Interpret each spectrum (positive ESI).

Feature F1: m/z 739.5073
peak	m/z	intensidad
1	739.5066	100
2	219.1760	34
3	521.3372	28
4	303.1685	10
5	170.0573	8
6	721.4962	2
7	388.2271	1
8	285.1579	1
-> Low-mass fragments fit 170.0573 C6H8N3O3+. Ranked ion formulas (unconfirmed): C42H67N4O7+ (score 0.21, explains 100%). It comes off at 36.4 min.

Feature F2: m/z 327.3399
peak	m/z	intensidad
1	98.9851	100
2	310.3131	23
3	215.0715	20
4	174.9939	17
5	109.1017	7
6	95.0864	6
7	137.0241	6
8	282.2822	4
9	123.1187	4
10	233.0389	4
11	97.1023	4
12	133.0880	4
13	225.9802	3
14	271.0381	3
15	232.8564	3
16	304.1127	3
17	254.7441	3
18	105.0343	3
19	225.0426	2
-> C20H43N2O+; most likely C20H42N2O as [M+H]+. No structure assigned. It comes off at 36.6 min.

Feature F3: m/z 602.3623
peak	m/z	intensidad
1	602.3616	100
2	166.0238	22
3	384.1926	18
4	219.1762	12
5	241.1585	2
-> Tentatively Cn1c(=O)n(Cc2cc(C(C)(C)C)c(O)c(C(C)(C)C)c2)c(=O)n(Cc2cc(C(C)(C)C)c(O)c(C(C)(C)C)c2)c1=O or a related isomer (C34H49N3O5, [M+Na]+). Likely class: Benzene and substituted derivatives. Estimated probability 0.52. It comes off at 36.7 min.
Candidates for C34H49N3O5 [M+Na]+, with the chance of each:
  Cn1c(=O)n(Cc2cc(C(C)(C)C)c(O)c(C(C)(C)C)c2)c(=O)n(Cc2cc(C(C)(C)C)c(O)c(C(C)(C)C)c2)c1=O: 0.46
  something else: 0.54
Peak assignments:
  m/z 602.3616 precursor
  m/z 384.1926 C19H27N3NaO4+
  m/z 241.1585 C15H22NaO+
  m/z 219.1762 C15H23O+
  m/z 166.0238 C4H5N3NaO3+

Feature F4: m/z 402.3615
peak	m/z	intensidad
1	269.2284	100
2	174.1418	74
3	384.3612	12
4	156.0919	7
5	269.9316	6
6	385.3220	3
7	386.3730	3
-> The ion is C23H48NO4+. A better scan would help confirm this. Much of the strong signal is not assigned to this ion. It comes off at 36.7 min.

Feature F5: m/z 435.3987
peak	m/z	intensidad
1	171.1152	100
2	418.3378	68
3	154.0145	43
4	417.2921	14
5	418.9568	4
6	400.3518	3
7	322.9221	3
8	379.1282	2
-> The ion is C27H51N2O2+. A better scan would help confirm this. Much of the strong signal is not assigned to this ion. It comes off at 36.9 min.

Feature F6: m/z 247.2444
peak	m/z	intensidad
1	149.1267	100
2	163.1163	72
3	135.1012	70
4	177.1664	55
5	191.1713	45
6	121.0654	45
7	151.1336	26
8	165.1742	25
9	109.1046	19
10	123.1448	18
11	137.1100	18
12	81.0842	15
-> The ion is C18H31+. A better scan would help confirm this. Much of the strong signal is not assigned to this ion. It comes off at 37.2 min.

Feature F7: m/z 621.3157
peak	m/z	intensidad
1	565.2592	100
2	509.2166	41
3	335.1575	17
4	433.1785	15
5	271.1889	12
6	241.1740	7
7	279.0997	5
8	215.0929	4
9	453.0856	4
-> The ion is C33H51O7P2+. A better scan would help confirm this. It comes off at 37.5 min.

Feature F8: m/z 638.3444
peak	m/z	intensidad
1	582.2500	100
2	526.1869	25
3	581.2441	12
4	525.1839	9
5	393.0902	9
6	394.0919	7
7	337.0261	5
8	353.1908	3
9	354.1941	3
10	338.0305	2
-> Ion formula probably C33H54NO7P2+. This ion alone may not settle the call. Much of the strong signal is not assigned to this ion. It comes off at 37.6 min.

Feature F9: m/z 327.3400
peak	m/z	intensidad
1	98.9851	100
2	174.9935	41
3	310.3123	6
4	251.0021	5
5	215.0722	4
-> The ion is C20H43N2O+. A better scan would help confirm this. Much of the strong signal is not assigned to this ion. It comes off at 37.7 min.

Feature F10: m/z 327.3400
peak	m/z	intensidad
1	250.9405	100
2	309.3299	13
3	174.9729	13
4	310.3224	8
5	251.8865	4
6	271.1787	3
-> The ion is C20H43N2O+. A better scan would help confirm this. Much of the strong signal is not assigned to this ion. It comes off at 37.7 min.

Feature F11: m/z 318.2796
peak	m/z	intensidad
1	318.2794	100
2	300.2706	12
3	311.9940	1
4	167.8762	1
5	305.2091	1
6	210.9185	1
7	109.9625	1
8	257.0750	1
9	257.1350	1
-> The ion is C19H37NNaO+. This ion alone may not settle the call. It comes off at 37.7 min.

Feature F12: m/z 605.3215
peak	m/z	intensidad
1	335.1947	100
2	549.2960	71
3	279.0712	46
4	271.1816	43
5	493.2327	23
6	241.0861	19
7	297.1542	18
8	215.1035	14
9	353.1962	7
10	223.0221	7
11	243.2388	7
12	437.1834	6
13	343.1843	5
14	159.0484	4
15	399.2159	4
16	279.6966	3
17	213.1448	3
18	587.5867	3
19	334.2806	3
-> Likely Bis (2,4-di-tert-butylphenyl) pentaerythritol diphosphite, CC(C)(C)c1ccc(OP2OCC3(CO2)COP(Oc2ccc(C(C)(C)C)cc2C(C)(C)C)OC3)c(C(C)(C)C)c1 (C33H50O6P2, [M+H]+). Likely class: Benzene and substituted derivatives. A better scan would help confirm this. Estimated probability 0.73. It comes off at 37.9 min.
Candidates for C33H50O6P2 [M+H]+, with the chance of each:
  Bis (2,4-di-tert-butylphenyl) pentaerythritol diphosphite, CC(C)(C)c1ccc(OP2OCC3(CO2)COP(Oc2ccc(C(C)(C)C)cc2C(C)(C)C)OC3)c(C(C)(C)C)c1: 0.73
  something else: 0.27
Peak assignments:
  m/z 549.2960 C30H47O5P2+ loss of C3H4O
  m/z 493.2327 C26H39O5P2+

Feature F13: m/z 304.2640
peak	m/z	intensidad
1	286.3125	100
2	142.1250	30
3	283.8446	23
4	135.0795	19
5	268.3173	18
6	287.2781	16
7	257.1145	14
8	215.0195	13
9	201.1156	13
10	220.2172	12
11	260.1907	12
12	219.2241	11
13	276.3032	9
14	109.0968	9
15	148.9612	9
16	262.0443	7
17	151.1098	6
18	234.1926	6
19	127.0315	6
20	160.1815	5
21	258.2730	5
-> The ion is C18H35NNaO+. This ion alone may not settle the call. It comes off at 38.2 min.

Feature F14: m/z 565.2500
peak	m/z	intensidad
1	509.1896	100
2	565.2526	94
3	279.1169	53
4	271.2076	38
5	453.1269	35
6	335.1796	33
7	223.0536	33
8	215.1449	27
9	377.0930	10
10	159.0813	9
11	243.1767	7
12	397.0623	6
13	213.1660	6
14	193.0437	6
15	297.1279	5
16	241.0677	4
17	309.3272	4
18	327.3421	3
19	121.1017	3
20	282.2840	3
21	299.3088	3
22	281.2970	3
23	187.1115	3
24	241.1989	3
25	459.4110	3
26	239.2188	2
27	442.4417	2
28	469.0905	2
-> Ion formula probably C29H43O7P2+. Estimated probability 0.58. It comes off at 38.2 min.
Peak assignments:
  m/z 565.2526 precursor
  m/z 509.1896 C25H35O7P2+ loss of C4H8
  m/z 453.1269 C21H27O7P2+
  m/z 397.0623 C17H19O7P2+
  m/z 377.0930 C15H23O7P2+
  m/z 335.1796 C19H28O3P+
  m/z 297.1279 C15H22O4P+
  m/z 279.1169 C15H20O3P+
  m/z 271.2076 C19H27O+
  m/z 243.1767 C17H23O+
  m/z 223.0536 C11H12O3P+
  m/z 215.1449 C15H19O+
  m/z 213.1660 C16H21+
  m/z 159.0813 C11H11O+

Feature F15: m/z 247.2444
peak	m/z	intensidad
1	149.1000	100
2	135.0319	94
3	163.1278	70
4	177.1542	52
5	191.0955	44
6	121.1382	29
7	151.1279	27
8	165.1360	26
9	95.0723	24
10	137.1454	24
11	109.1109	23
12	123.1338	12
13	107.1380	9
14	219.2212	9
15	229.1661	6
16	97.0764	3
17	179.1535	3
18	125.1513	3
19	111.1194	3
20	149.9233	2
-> The ion is C18H31+. A better scan would help confirm this. Much of the strong signal is not assigned to this ion. It comes off at 38.3 min.

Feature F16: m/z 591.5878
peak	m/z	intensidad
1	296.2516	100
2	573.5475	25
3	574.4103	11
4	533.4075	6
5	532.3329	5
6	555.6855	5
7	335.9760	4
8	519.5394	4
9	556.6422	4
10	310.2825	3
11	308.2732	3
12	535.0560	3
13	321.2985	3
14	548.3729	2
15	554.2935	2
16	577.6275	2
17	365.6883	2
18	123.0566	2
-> Ranked ion formulas (unconfirmed): C38H75N2O2+ (score 0.10, explains 28%). It comes off at 38.4 min.

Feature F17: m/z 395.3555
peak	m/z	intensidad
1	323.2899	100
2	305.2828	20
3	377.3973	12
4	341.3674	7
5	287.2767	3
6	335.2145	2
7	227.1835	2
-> The ion is C25H47O3+. A better scan would help confirm this. Much of the strong signal is not assigned to this ion. It comes off at 38.4 min.

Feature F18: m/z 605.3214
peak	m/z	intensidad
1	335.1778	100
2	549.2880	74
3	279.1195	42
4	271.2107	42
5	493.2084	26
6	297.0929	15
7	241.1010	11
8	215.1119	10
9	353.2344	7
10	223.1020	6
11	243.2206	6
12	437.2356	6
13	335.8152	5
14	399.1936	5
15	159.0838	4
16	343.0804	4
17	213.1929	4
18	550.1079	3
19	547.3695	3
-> Likely Bis (2,4-di-tert-butylphenyl) pentaerythritol diphosphite, CC(C)(C)c1ccc(OP2OCC3(CO2)COP(Oc2ccc(C(C)(C)C)cc2C(C)(C)C)OC3)c(C(C)(C)C)c1 (C33H50O6P2, [M+H]+). Likely class: Benzene and substituted derivatives. A better scan would help confirm this. Estimated probability 0.73. It comes off at 39.0 min.
Candidates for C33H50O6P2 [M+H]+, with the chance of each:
  Bis (2,4-di-tert-butylphenyl) pentaerythritol diphosphite, CC(C)(C)c1ccc(OP2OCC3(CO2)COP(Oc2ccc(C(C)(C)C)cc2C(C)(C)C)OC3)c(C(C)(C)C)c1: 0.73
  something else: 0.27
Peak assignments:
  m/z 335.1778 C12H33O6P2+
  m/z 297.0929 C21H13O2+
  m/z 279.1195 C22H15+
  m/z 241.1010 C12H18O3P+

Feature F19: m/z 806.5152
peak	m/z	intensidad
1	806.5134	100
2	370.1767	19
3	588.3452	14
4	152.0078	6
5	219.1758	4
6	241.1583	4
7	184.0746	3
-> Tentatively CC(C)Cc1cc(Cn2c(=O)n(Cc3cc(CC(C)C)c(O)c(C(C)(C)C)c3)c(=O)n(Cc3cc(CC(C)C)c(O)c(C(C)(C)C)c3)c2=O)cc(C(C)(C)C)c1O or a related isomer (C48H69N3O6, [M+Na]+). Likely class: Benzene and substituted derivatives. Estimated probability 0.51. It comes off at 39.0 min.
Candidates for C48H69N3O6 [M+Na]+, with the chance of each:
  Irganox 3114, CC(C)(C)c1cc(Cn2c(=O)n(Cc3cc(C(C)(C)C)c(O)c(C(C)(C)C)c3)c(=O)n(Cc3cc(C(C)(C)C)c(O)c(C(C)(C)C)c3)c2=O)cc(C(C)(C)C)c1O: 0.30
  CC(C)Cc1cc(Cn2c(=O)n(Cc3cc(CC(C)C)c(O)c(C(C)(C)C)c3)c(=O)n(Cc3cc(CC(C)C)c(O)c(C(C)(C)C)c3)c2=O)cc(C(C)(C)C)c1O: 0.03
  something else: 0.67
Peak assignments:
  m/z 806.5134 precursor
  m/z 588.3452 C33H47N3NaO5+
  m/z 370.1767 C18H25N3NaO4+
  m/z 241.1583 C15H22NaO+
  m/z 219.1758 C15H23O+
  m/z 184.0746 C10H11NNaO+
  m/z 152.0078 C3H3N3NaO3+

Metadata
Source: Mus musculus
MS platform: LTQ Orbitrap Velos
Preparation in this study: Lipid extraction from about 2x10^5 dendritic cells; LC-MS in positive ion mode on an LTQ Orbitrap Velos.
Method: lipidomics, positive mode, LTQ Orbitrap Velos
Time: 0 h
Treatment: untreated
Material: dendritic cells
Dataset: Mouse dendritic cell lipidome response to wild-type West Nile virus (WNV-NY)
Tags: omics, proteomics, West Nile virus
